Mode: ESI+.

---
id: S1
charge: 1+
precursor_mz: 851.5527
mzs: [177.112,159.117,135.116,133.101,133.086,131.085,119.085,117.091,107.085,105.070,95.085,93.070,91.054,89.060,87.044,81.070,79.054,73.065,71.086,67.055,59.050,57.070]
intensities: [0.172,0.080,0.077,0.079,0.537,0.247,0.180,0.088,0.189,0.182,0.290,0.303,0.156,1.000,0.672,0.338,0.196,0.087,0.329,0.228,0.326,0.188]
Best ion formula, uncertain: C42H84KO14+. This ion alone may not settle the call. RT = 511 s.
Peak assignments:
- m/z 57.070 C4H9+
- m/z 59.050 C3H7O+
- m/z 67.055 C5H7+
- m/z 71.086 C5H11+
- m/z 73.065 C4H9O+
- m/z 79.054 C6H7+
- m/z 81.070 C6H9+
- m/z 87.044 C4H7O2+
- m/z 89.060 C4H9O2+
- m/z 91.054 C7H7+
- m/z 93.070 C7H9+
- m/z 95.085 C7H11+
- m/z 105.070 C8H9+
- m/z 107.085 C8H11+
- m/z 117.091 C6H13O2+
- m/z 119.085 C9H11+
- m/z 131.085 C10H11+
- m/z 135.116 C10H15+
- m/z 159.117 C12H15+
- m/z 177.112 C8H17O4+

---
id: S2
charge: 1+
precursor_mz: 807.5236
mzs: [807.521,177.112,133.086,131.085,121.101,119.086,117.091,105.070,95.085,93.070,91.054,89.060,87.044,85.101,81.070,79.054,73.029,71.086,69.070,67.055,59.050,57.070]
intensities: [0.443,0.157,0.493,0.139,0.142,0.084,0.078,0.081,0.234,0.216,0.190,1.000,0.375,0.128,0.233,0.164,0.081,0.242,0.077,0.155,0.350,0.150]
Low-mass fragments fit 131.085 C10H11+, 121.101 C9H13+, 119.086 C9H11+, 117.091 C6H13O2+, 105.070 C8H9+, 95.085 C7H11+, 93.070 C7H9+, 91.054 C7H7+, 89.060 C4H9O2+, 87.044 C4H7O2+, 85.101 C6H13+, 81.070 C6H9+, 79.054 C6H7+, 73.029 C3H5O2+, 71.086 C5H11+, 69.070 C5H9+, 67.055 C5H7+, 59.050 C3H7O+, 57.070 C4H9+. RT = 512 s

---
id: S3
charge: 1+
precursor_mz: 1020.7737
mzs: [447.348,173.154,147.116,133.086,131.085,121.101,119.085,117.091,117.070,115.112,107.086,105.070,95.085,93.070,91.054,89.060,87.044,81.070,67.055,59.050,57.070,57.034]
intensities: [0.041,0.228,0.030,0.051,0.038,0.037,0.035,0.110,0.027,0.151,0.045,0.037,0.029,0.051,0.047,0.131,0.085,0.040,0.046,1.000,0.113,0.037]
Low-mass fragments fit 115.112 C7H15O+, 93.070 C7H9+, 89.060 C4H9O2+, 87.044 C4H7O2+, 59.050 C3H7O+, 57.070 C4H9+. RT = 513 s

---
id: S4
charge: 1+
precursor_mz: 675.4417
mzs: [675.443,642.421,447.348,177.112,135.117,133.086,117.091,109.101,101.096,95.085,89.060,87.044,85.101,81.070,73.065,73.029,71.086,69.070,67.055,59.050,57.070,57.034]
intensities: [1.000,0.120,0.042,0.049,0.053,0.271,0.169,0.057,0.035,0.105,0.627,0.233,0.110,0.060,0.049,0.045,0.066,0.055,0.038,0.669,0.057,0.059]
Low-mass fragments fit 135.117 C10H15+, 109.101 C8H13+, 101.096 C6H13O+, 95.085 C7H11+, 89.060 C4H9O2+, 87.044 C4H7O2+, 85.101 C6H13+, 81.070 C6H9+, 73.065 C4H9O+, 73.029 C3H5O2+, 71.086 C5H11+, 69.070 C5H9+, 67.055 C5H7+, 59.050 C3H7O+, 57.070 C4H9+, 57.034 C3H5O+. RT = 516 s

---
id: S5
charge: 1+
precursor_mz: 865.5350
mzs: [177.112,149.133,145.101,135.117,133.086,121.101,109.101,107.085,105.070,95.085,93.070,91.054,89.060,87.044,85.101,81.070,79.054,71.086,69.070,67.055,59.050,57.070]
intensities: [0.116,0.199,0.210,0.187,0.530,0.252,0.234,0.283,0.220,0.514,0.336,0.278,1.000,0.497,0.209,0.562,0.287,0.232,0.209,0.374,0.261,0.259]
Low-mass fragments fit 149.133 C11H17+, 145.101 C11H13+, 135.117 C10H15+, 121.101 C9H13+, 109.101 C8H13+, 107.085 C8H11+, 105.070 C8H9+, 95.085 C7H11+, 93.070 C7H9+, 91.054 C7H7+, 89.060 C4H9O2+, 87.044 C4H7O2+, 85.101 C6H13+, 81.070 C6H9+, 79.054 C6H7+, 71.086 C5H11+, 69.070 C5H9+, 67.055 C5H7+, 59.050 C3H7O+, 57.070 C4H9+. RT = 515 s

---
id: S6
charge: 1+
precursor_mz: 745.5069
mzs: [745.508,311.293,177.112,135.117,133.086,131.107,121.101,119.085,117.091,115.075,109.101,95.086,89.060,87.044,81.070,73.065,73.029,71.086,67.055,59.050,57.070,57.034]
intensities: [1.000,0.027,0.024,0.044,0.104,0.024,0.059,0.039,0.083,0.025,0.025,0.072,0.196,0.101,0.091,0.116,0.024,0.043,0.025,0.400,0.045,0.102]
C38H74NaO12+; most likely C38H74O12 as [M+Na]+. No structure assigned. This ion alone may not settle the call. RT = 516 s.
Peak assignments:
- m/z 57.034 C3H5O+
- m/z 57.070 C4H9+
- m/z 59.050 C3H7O+
- m/z 67.055 C5H7+
- m/z 71.086 C5H11+
- m/z 73.029 C3H5O2+
- m/z 73.065 C4H9O+
- m/z 81.070 C6H9+
- m/z 87.044 C4H7O2+
- m/z 89.060 C4H9O2+
- m/z 95.086 C7H11+
- m/z 109.101 C8H13+
- m/z 115.075 C6H11O2+
- m/z 117.091 C6H13O2+
- m/z 119.085 C9H11+
- m/z 121.101 C9H13+
- m/z 131.107 C7H15O2+
- m/z 135.117 C10H15+
- m/z 177.112 C8H17O4+
- m/z 311.293 C20H39O2+
- m/z 745.508 C38H74NaO12+ precursor

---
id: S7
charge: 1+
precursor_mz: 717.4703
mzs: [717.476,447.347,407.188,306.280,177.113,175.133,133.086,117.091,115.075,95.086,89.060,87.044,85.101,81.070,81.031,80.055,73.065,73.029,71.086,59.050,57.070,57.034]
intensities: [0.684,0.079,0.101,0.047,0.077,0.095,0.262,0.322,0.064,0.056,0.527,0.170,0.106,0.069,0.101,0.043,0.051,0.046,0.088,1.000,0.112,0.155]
[M+Na]+ of C36H70O12; a weak lead is CCCCCCCCCCCCCCCCCC(=O)OCCOCCOCCOCCOCCOCCOCCOCCOCC(=O)O or something close to it. RT = 511 s.
Peak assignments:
- m/z 57.034 C3H5O+
- m/z 57.070 C4H9+
- m/z 59.050 C3H7O+
- m/z 71.086 C5H11+
- m/z 73.029 C3H5O2+
- m/z 73.065 C4H9O+
- m/z 81.031 C3H6NaO+
- m/z 81.070 C6H9+
- m/z 85.101 C6H13+
- m/z 87.044 C4H7O2+
- m/z 89.060 C4H9O2+
- m/z 95.086 C7H11+
- m/z 115.075 C6H11O2+
- m/z 117.091 C6H13O2+
- m/z 175.133 C9H19O3+
- m/z 177.113 C8H17O4+
- m/z 407.188 C16H32NaO10+
- m/z 717.476 C36H70NaO12+ precursor
Chance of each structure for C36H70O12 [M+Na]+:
- 68% CCCCCCCCCCCCCCCCCC(=O)OCCOCCOCCOCCOCCOCCOCCOCCOCC(=O)O
- 32% something else

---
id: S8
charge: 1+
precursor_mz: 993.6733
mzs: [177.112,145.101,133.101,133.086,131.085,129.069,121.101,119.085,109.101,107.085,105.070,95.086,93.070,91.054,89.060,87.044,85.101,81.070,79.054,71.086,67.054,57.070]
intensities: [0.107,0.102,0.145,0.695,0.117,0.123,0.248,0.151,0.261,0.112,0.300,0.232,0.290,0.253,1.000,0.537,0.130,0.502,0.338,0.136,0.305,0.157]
Best ion formula, uncertain: C50H98NaO17+. This ion alone may not settle the call. RT = 528 s.
Peak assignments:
- m/z 57.070 C4H9+
- m/z 67.054 C5H7+
- m/z 71.086 C5H11+
- m/z 79.054 C6H7+
- m/z 81.070 C6H9+
- m/z 85.101 C6H13+
- m/z 87.044 C4H7O2+
- m/z 89.060 C4H9O2+
- m/z 91.054 C7H7+
- m/z 93.070 C7H9+
- m/z 95.086 C7H11+
- m/z 105.070 C8H9+
- m/z 107.085 C8H11+
- m/z 109.101 C8H13+
- m/z 119.085 C9H11+
- m/z 121.101 C9H13+
- m/z 129.069 C10H9+
- m/z 131.085 C10H11+
- m/z 145.101 C11H13+
- m/z 177.112 C8H17O4+

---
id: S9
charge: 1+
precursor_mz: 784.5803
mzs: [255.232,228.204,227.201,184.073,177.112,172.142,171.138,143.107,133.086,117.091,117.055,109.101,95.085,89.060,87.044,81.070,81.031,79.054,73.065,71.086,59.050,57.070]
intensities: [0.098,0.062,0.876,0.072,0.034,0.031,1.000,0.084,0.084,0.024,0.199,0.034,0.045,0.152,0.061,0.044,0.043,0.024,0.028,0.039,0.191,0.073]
C40H82NO13+; most likely C40H78O13 as [M+NH4]+. No structure assigned. A better scan would help confirm this. RT = 513 s.
Peak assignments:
- m/z 57.070 C4H9+
- m/z 59.050 C3H7O+
- m/z 81.070 C6H9+
- m/z 87.044 C4H7O2+
- m/z 89.060 C4H9O2+
- m/z 95.085 C7H11+
- m/z 117.055 C5H9O3+
- m/z 143.107 C8H15O2+
- m/z 171.138 C10H19O2+
- m/z 227.201 C14H27O2+
- m/z 255.232 C16H31O2+
Chance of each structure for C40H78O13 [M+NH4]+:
- 16% CCCCCCCCCCCCCC(=O)OCCOCCOCCOCCOCCOCCOCCOCCOCCOCCOC(=O)CCCCC (in silico)
- 84% something else

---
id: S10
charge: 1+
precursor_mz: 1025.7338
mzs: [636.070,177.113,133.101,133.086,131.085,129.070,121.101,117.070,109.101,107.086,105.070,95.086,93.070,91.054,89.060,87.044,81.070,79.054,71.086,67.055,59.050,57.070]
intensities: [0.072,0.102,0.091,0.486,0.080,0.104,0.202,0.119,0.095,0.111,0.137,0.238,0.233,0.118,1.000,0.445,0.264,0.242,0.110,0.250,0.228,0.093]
Low-mass fragments fit 131.085 C10H11+, 129.070 C10H9+, 121.101 C9H13+, 117.070 C9H9+, 109.101 C8H13+, 107.086 C8H11+, 105.070 C8H9+, 95.086 C7H11+, 93.070 C7H9+, 91.054 C7H7+, 89.060 C4H9O2+, 87.044 C4H7O2+, 81.070 C6H9+, 79.054 C6H7+, 71.086 C5H11+, 67.055 C5H7+, 59.050 C3H7O+, 57.070 C4H9+. RT = 513 s

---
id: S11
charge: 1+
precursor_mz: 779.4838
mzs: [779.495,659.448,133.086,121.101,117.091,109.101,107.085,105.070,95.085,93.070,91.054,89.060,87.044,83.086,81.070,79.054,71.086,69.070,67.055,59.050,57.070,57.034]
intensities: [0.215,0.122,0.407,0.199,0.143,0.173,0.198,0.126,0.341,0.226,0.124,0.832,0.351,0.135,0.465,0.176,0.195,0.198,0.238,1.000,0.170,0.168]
Low-mass fragments fit 121.101 C9H13+, 109.101 C8H13+, 107.085 C8H11+, 105.070 C8H9+, 95.085 C7H11+, 93.070 C7H9+, 91.054 C7H7+, 89.060 C4H9O2+, 87.044 C4H7O2+, 83.086 C6H11+, 81.070 C6H9+, 79.054 C6H7+, 71.086 C5H11+, 69.070 C5H9+, 67.055 C5H7+, 59.050 C3H7O+, 57.070 C4H9+, 57.034 C3H5O+. RT = 519 s

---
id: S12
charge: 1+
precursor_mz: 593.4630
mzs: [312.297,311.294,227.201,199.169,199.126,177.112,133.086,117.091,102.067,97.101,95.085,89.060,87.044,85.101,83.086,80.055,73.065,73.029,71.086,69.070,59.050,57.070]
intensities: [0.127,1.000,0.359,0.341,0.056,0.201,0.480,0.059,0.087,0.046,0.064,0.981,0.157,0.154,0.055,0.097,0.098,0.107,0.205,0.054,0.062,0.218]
[M+H]+ of C32H64O9; a weak lead is CCCCCCCCCCCCCCCCCC(=O)OCCOCCOCCOCCOCCOCCOCCO or something close to it. A better scan would help confirm this. RT = 518 s.
Peak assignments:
- m/z 57.070 C4H9+
- m/z 59.050 C3H7O+
- m/z 69.070 C5H9+
- m/z 71.086 C5H11+
- m/z 73.029 C3H5O2+
- m/z 73.065 C4H9O+
- m/z 83.086 C6H11+
- m/z 85.101 C6H13+
- m/z 87.044 C4H7O2+
- m/z 95.085 C7H11+
- m/z 97.101 C7H13+
- m/z 117.091 C6H13O2+
- m/z 199.169 C12H23O2+
- m/z 227.201 C14H27O2+
- m/z 311.294 C20H39O2+
Chance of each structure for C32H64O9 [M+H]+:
- 58% CCCCCCCCCCCCCCCCCC(=O)OCCOCCOCCOCCOCCOCCOCCO
- 42% something else

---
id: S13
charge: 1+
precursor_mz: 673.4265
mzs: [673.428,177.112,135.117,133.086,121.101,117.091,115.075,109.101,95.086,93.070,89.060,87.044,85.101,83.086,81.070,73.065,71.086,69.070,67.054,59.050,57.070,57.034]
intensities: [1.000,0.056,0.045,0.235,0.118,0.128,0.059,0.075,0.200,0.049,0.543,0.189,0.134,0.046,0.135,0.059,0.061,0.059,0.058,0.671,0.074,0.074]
Low-mass fragments fit 135.117 C10H15+, 121.101 C9H13+, 117.091 C6H13O2+, 109.101 C8H13+, 95.086 C7H11+, 93.070 C7H9+, 89.060 C4H9O2+, 87.044 C4H7O2+, 85.101 C6H13+, 83.086 C6H11+, 81.070 C6H9+, 73.065 C4H9O+, 71.086 C5H11+, 69.070 C5H9+, 67.054 C5H7+, 59.050 C3H7O+, 57.070 C4H9+, 57.034 C3H5O+. Tentative formulas, best first: C34H61N2O11+, score 0.15. RT = 520 s

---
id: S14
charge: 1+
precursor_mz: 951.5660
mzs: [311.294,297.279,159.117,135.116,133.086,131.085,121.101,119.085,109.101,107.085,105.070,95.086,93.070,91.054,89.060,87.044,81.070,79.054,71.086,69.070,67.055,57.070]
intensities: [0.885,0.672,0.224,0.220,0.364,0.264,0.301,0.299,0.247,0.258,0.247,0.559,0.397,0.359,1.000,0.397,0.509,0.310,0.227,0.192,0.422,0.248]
Low-mass fragments fit 159.117 C12H15+, 135.116 C10H15+, 131.085 C10H11+, 121.101 C9H13+, 119.085 C9H11+, 109.101 C8H13+, 107.085 C8H11+, 105.070 C8H9+, 95.086 C7H11+, 93.070 C7H9+, 91.054 C7H7+, 89.060 C4H9O2+, 87.044 C4H7O2+, 81.070 C6H9+, 79.054 C6H7+, 71.086 C5H11+, 69.070 C5H9+, 67.055 C5H7+, 57.070 C4H9+. RT = 515 s

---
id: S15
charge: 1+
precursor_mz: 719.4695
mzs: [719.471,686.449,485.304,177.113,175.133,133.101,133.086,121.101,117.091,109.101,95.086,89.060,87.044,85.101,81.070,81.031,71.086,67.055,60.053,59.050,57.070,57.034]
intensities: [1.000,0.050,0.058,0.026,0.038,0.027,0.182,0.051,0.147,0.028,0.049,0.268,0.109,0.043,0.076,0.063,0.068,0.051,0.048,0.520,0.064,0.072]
Low-mass fragments fit 121.101 C9H13+, 117.091 C6H13O2+, 109.101 C8H13+, 95.086 C7H11+, 89.060 C4H9O2+, 87.044 C4H7O2+, 85.101 C6H13+, 81.070 C6H9+, 71.086 C5H11+, 67.055 C5H7+, 59.050 C3H7O+, 57.070 C4H9+, 57.034 C3H5O+. Tentative formulas, best first: C36H67N2O12+, score 0.08. RT = 514 s

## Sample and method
Organism or sample type: Homo sapiens
Mass spectrometer: Q Exactive
Study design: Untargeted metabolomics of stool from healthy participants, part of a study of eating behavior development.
Sample metadata: clinical group: healthy; material: stool; extract: ethanol-water (9:1); method: C18 RP-UHPLC, Q Exactive, positive mode
Project: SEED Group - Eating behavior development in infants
Tags: Metabolomics
